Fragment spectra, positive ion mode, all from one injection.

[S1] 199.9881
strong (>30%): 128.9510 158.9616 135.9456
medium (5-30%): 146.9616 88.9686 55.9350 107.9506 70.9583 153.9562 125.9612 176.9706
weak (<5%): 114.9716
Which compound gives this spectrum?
Reads as inorganic or metal-containing ion. Retention time: 4.3 min.

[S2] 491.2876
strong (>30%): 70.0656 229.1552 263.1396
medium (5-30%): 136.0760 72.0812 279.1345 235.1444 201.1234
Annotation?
Ion C25H39N4O6+, likely [M+H]+ of C25H38N4O6; structure open. Retention time: 4.2 min.
Fragment ions: 70.0656: C4H8N+; 72.0812: C4H10N+; 136.0760: C8H10NO+; 201.1234: C9H17N2O3+; 229.1552: C11H21N2O3+; 235.1444: C13H19N2O2+; 263.1396: C14H19N2O3+; 279.1345: C14H19N2O4+
Ranked candidates for C25H38N4O6 [M+H]+: tyrosyl-l-valyl-l-prolyl-l-leucine, CC(C)CC(NC(=O)C1CCCN1C(=O)C(NC(=O)C(N)Cc1ccc(O)cc1)C(C)C)C(=O)O 18%; CCC(C)C(NC(=O)C1CCCN1C(=O)C(NC(=O)C(N)Cc1ccc(O)cc1)C(C)C)C(=O)O (in silico) 3%; not listed 79%

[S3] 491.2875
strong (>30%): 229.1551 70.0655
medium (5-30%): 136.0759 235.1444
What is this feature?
Best ion formula, uncertain: C25H39N4O6+. Retention time: 4.3 min.
Fragment ions: 70.0655: C4H8N+; 136.0759: C8H10NO+; 229.1551: C11H21N2O3+; 235.1444: C13H19N2O2+

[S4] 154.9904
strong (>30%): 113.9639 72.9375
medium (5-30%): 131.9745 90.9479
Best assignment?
Reads as inorganic or metal-containing ion. Retention time: 4.0 min.

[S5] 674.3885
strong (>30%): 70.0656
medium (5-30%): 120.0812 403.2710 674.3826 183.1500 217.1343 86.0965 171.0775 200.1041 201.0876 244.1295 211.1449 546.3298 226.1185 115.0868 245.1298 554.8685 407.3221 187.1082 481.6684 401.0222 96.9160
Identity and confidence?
Ion C33H52N7O8+, likely [M+H]+ of C33H51N7O8; structure open. A better scan would help confirm this. Retention time: 4.2 min.
Fragment ions: 70.0656: C4H8N+; 86.0965: C5H12N+; 115.0868: C5H11N2O+; 120.0812: C8H10N+; 171.0775: C7H11N2O3+; 183.1500: C10H19N2O+; 187.1082: C8H15N2O3+; 200.1041: C8H14N3O3+; 201.0876: C8H13N2O4+; 211.1449: C11H19N2O2+; 217.1343: C13H17N2O+; 226.1185: C10H16N3O3+; 244.1295: C10H18N3O4+; 245.1298: C14H17N2O2+; 546.3298: C28H44N5O6+; 674.3826: precursor

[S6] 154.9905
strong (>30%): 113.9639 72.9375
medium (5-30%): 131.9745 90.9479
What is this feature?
Reads as inorganic or metal-containing ion. Retention time: 4.3 min.

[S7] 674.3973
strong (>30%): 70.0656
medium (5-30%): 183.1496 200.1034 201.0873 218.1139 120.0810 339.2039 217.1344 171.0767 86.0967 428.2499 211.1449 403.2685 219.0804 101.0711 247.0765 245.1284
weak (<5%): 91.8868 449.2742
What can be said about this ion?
By mass alone: 171.0767 C7H11N2O3+, 120.0810 C8H10N+, 101.0711 C4H9N2O+, 86.0967 C5H12N+, 70.0656 C4H8N+. Retention time: 4.3 min.

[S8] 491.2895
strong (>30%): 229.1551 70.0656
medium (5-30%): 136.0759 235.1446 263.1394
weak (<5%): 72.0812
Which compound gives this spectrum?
Best ion formula, uncertain: C25H39N4O6+. Retention time: 4.3 min.
Fragment ions: 70.0656: C4H8N+; 72.0812: C4H10N+; 136.0759: C8H10NO+; 229.1551: C11H21N2O3+; 235.1446: C13H19N2O2+; 263.1394: C14H19N2O3+

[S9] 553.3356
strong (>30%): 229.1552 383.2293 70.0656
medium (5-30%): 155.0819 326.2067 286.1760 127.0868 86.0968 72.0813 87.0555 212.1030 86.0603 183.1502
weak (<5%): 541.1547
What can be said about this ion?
Ion C26H45N6O7+, likely [M+H]+ of C26H44N6O7; structure open. Retention time: 4.3 min.
Fragment ions: 70.0656: C4H8N+; 72.0813: C4H10N+; 86.0603: C4H8NO+; 86.0968: C5H12N+; 87.0555: C3H7N2O+; 127.0868: C6H11N2O+; 155.0819: C7H11N2O2+; 183.1502: C10H19N2O+; 212.1030: C9H14N3O3+; 229.1552: C11H21N2O3+; 286.1760: C13H24N3O4+; 326.2067: C14H26N6O3+•; 383.2293: C18H31N4O5+

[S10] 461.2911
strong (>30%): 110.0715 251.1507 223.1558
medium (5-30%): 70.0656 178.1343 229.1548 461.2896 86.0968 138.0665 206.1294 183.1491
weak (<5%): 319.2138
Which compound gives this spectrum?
By mass alone: 138.0665 C6H8N3O+, 110.0715 C5H8N3+, 86.0968 C5H12N+, 70.0656 C4H8N+. Retention time: 4.1 min.

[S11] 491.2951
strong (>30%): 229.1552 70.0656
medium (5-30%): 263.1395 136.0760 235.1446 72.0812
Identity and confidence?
Ranked ion formulas (unconfirmed): C27H43N2O4S+ (100% of fragment height). If right, neutral C27H42N2O4S, [M+H]+. Under C27H43N2O4S+: peaks explained: 263.1395 C14H19N2O3+, 235.1446 C13H19N2O2+, 229.1552 C11H21N2O3+, 136.0760 C8H10NO+, 72.0812 C4H10N+, 70.0656 C4H8N+. Retention time: 4.3 min.

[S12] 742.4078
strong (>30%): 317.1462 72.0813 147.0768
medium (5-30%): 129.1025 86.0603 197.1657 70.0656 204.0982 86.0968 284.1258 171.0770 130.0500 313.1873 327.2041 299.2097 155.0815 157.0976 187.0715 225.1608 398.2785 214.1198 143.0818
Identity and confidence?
Best ion formula, uncertain: C32H56N9O11+. Retention time: 4.1 min.
Fragment ions: 70.0656: C4H8N+; 72.0813: C4H10N+; 86.0603: C4H8NO+; 86.0968: C5H12N+; 129.1025: C6H13N2O+; 130.0500: C5H8NO3+; 143.0818: C6H11N2O2+; 147.0768: C5H11N2O3+; 155.0815: C7H11N2O2+; 157.0976: C7H13N2O2+; 171.0770: C7H11N2O3+; 187.0715: C7H11N2O4+; 197.1657: C11H21N2O+; 204.0982: C7H14N3O4+; 214.1198: C9H16N3O3+; 225.1608: C12H21N2O2+; 284.1258: C13H14N7O+; 317.1462: C12H21N4O6+; 398.2785: C20H32N9+

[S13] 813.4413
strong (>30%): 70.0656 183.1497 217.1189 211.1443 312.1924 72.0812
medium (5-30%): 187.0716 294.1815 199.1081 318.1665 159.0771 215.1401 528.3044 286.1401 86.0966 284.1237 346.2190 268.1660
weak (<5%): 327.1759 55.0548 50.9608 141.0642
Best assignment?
By mass alone: 159.0771 C6H11N2O3+, 86.0966 C5H12N+, 72.0812 C4H10N+, 70.0656 C4H8N+. Retention time: 4.2 min.

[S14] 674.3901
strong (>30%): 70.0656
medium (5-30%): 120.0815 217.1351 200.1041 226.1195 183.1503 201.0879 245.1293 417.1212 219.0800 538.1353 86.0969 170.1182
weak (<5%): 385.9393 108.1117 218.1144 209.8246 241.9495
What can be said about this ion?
[M+H]+ of C33H51N7O8; a weak lead is CCC(C)C(NC(=O)C(CC(C)C)NC(=O)C1CCCN1C(=O)C(Cc1ccccc1)NC(=O)C(N)CC(N)=O)C(=O)NC(C)C(=O)O or something close to it. A better scan would help confirm this. Retention time: 4.3 min.
Fragment ions: 70.0656: C4H8N+; 86.0969: C5H12N+; 120.0815: C8H10N+; 170.1182: C9H16NO2+; 183.1503: C10H19N2O+; 200.1041: C8H14N3O3+; 219.0800: C16H11O+; 226.1195: C10H16N3O3+; 245.1293: C14H17N2O2+

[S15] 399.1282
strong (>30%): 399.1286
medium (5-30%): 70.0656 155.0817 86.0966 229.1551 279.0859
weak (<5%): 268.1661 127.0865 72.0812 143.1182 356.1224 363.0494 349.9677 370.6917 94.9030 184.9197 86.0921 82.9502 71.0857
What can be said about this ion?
Likely Riboflavin, Cc1cc2nc3c(=O)[nH]c(=O)nc-3n(CC(O)C(O)C(O)CO)c2cc1C (C17H20N4O6, [M+Na]+). Retention time: 4.2 min.
Fragment ions: 70.0656: C4H8N+; 71.0857: C5H11+; 72.0812: C4H10N+; 86.0966: C5H12N+; 127.0865: C6H11N2O+; 143.1182: C7H15N2O+; 155.0817: C7H11N2O2+; 356.1224: C16H19N3NaO5+; 399.1286: precursor
Ranked candidates for C17H20N4O6 [M+Na]+: Riboflavin, Cc1cc2nc3c(=O)[nH]c(=O)nc-3n(CC(O)C(O)C(O)CO)c2cc1C 84%; not listed 16%

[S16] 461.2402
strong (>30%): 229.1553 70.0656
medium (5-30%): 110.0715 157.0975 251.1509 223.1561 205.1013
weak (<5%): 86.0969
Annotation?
By mass alone: 157.0975 C7H13N2O2+, 110.0715 C5H8N3+, 70.0656 C4H8N+. Ranked ion formulas (unconfirmed): C23H33N4O6+ (92% of fragment height). Retention time: 4.0 min.

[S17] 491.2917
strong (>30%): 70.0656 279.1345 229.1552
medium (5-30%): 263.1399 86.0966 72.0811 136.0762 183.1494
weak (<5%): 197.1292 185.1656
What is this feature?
Ranked ion formulas (unconfirmed): C30H39N2O4+ (92% of fragment height). If right, neutral C30H38N2O4, [M+H]+. Under C30H39N2O4+: main product ions: 279.1345 C14H19N2O4+, 263.1399 C14H19N2O3+, 229.1552 C11H21N2O3+, 197.1292 C10H17N2O2+, 185.1656 C10H21N2O+, 183.1494 C10H19N2O+, 136.0762 C8H10NO+, 86.0966 C5H12N+, 72.0811 C4H10N+, 70.0656 C4H8N+. Retention time: 4.1 min.

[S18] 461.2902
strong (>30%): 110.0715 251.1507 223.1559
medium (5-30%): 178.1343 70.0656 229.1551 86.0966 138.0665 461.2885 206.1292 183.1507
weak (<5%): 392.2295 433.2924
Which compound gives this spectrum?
By mass alone: 138.0665 C6H8N3O+, 110.0715 C5H8N3+, 86.0966 C5H12N+, 70.0656 C4H8N+. Retention time: 4.3 min.

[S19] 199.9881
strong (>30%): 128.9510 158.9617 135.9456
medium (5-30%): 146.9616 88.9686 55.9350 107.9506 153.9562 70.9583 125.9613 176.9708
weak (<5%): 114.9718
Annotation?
Reads as inorganic or metal-containing ion. Retention time: 4.0 min.

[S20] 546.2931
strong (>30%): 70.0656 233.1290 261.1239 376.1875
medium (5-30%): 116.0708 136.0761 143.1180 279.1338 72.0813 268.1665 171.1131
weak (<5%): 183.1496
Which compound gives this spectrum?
[M+H]+ of C27H39N5O7; a weak lead is CC(N)C(=O)NC(C(=O)N1CCCC1C(=O)NC(Cc1ccc(O)cc1)C(=O)N1CCCC1C(=O)O)C(C)C or something close to it. Retention time: 4.1 min.
Fragment ions: 70.0656: C4H8N+; 72.0813: C4H10N+; 116.0708: C5H10NO2+; 136.0761: C8H10NO+; 143.1180: C7H15N2O+; 171.1131: C8H15N2O2+; 183.1496: C10H19N2O+; 233.1290: C13H17N2O2+; 261.1239: C14H17N2O3+; 268.1665: C13H22N3O3+; 279.1338: C14H19N2O4+; 376.1875: C19H26N3O5+
Ranked candidates for C27H39N5O7 [M+H]+: CC(N)C(=O)NC(C(=O)N1CCCC1C(=O)NC(Cc1ccc(O)cc1)C(=O)N1CCCC1C(=O)O)C(C)C 58%; not listed 42%

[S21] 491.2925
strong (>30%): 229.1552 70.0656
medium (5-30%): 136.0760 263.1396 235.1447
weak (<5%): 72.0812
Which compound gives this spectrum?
By mass alone: 136.0760 C8H10NO+, 70.0656 C4H8N+. Ranked ion formulas (unconfirmed): C30H39N2O4+ (100% of fragment height). Retention time: 4.3 min.

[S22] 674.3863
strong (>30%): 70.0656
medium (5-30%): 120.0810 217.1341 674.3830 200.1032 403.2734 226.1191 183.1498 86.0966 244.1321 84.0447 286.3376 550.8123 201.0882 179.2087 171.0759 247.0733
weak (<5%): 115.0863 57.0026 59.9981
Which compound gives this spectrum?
Best ion formula, uncertain: C33H52N7O8+. A better scan would help confirm this. Retention time: 4.2 min.
Fragment ions: 70.0656: C4H8N+; 84.0447: C4H6NO+; 86.0966: C5H12N+; 115.0863: C5H11N2O+; 120.0810: C8H10N+; 171.0759: C7H11N2O3+; 183.1498: C10H19N2O+; 200.1032: C8H14N3O3+; 217.1341: C13H17N2O+; 226.1191: C10H16N3O3+; 247.0733: C13H7N6+; 674.3830: precursor

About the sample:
Organism or sample type: Adlercreutzia equolifaciens
Mass spectrometer: Q Exactive
Study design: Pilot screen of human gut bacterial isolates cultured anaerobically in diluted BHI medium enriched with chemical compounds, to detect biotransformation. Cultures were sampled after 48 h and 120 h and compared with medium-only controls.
Sample metadata: extract: methanol-water (1:1); setting: anaerobic culture; medium: diluted BHI (5x) with added chemical compounds; time: 48 h; method: C18 reverse phase, positive mode, Q Exactive
Dataset: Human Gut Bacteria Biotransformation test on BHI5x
